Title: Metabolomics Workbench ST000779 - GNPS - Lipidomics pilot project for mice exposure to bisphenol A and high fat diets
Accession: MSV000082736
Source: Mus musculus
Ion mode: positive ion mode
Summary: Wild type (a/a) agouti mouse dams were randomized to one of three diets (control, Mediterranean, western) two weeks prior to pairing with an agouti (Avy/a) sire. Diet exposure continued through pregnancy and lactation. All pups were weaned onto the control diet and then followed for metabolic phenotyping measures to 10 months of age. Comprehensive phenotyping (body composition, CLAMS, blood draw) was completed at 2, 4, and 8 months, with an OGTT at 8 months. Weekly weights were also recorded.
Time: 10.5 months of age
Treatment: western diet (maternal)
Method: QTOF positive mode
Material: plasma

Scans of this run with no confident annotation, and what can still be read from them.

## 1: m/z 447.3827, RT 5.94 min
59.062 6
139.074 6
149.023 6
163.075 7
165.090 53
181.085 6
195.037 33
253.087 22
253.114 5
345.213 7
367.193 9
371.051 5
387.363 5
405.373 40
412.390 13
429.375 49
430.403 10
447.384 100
Best ion formula, uncertain: C29H51O3+.

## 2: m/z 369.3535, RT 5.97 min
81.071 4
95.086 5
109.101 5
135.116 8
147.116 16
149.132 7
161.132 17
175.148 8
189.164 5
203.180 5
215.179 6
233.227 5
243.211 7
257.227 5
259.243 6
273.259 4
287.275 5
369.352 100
[M+H-H2O]+ of C27H46O; a weak lead is Cholesterol, CC(C)CCCC(C)C1CCC2C3CC=C4CC(O)CCC4(C)C3CCC12C or something close to it.
Peaks: 369.352 precursor; 287.275 C21H35+; 273.259 C20H33+; 259.243 C19H31+; 257.227 C19H29+; 243.211 C18H27+; 233.227 C17H29+; 215.179 C16H23+; 203.180 C15H23+; 189.164 C14H21+; 175.148 C13H19+; 161.132 C12H17+; 109.101 C8H13+; 95.086 C7H11+; 81.071 C6H9+
Ranked candidates for C27H46O [M+H-H2O]+: 30% Cholesterol, CC(C)CCCC(C)C1CCC2C3CC=C4CC(O)CCC4(C)C3CCC12C; 70% something else

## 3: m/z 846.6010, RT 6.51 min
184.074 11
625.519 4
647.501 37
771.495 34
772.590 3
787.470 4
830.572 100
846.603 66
Best ion formula, uncertain: C49H85NO8P+.
Peaks: 846.603 precursor; 830.572 C48H81NO8P+; 647.501 C36H72O7P+; 184.074 C5H15NO4P+
